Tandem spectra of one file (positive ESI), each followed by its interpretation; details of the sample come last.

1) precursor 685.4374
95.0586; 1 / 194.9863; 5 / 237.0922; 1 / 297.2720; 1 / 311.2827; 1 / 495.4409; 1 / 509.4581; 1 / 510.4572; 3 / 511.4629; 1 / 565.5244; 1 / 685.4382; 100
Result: Ion formula C42H63NaO4P+; adduct and structure open. Another ion of the same compound would help confirm this. Elutes at 7.0 min.

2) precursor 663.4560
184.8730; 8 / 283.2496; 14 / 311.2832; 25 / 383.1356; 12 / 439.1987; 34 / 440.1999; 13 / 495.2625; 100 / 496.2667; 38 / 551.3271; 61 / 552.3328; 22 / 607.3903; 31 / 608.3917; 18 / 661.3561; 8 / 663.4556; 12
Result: Ion formula C42H64O4P+; adduct and structure open. This scan alone may not settle the call. Elutes at 7.0 min.

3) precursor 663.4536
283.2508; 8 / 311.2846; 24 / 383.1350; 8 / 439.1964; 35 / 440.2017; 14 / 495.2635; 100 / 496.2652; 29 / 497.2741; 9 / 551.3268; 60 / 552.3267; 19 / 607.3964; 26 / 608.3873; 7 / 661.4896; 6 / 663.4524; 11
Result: Ion formula C42H64O4P+; adduct and structure open. This scan alone may not settle the call. Elutes at 7.1 min.

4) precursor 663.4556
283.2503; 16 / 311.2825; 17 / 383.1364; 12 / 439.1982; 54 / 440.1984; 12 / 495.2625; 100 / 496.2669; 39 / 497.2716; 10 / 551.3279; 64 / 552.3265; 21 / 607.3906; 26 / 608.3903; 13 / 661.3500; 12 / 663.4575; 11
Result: Ion formula C42H64O4P+; adduct and structure open. This scan alone may not settle the call. Much of the strong signal is not assigned to this ion. Elutes at 7.1 min.

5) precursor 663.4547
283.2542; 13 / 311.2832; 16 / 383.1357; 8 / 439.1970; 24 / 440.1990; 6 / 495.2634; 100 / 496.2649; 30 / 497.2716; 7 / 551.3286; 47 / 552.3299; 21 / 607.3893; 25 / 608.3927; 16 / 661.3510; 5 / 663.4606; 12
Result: Ion formula C42H64O4P+; adduct and structure open. This scan alone may not settle the call. Elutes at 7.1 min.

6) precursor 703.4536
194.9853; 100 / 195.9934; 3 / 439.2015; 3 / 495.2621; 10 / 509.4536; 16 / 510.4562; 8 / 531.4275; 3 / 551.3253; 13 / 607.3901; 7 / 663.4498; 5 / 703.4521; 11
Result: Ion formula probably C35H69NaO10P+. Another ion of the same compound would help confirm this. Elutes at 7.3 min.

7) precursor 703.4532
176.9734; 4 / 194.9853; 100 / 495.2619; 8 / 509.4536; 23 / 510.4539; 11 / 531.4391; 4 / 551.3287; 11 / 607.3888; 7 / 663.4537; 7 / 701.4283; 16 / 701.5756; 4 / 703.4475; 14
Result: Ion formula probably C35H69NaO10P+. Another ion of the same compound would help confirm this. Elutes at 7.4 min.

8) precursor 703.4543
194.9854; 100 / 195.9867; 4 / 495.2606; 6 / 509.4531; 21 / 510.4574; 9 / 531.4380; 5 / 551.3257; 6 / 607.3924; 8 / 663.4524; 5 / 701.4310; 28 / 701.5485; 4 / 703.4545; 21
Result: Ion formula probably C35H69NaO10P+. Another ion of the same compound would help confirm this. Elutes at 7.4 min.

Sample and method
Sample origin: Staphylococcus sp.
Mass spectrometer: impact HD
Material: culture extract of skin isolate
Setting: human skin isolate
Medium: TSB
Extract: SPE HLB, 100% MeOH elution
Data set: Human Skin Microbiome Isolates
Keywords: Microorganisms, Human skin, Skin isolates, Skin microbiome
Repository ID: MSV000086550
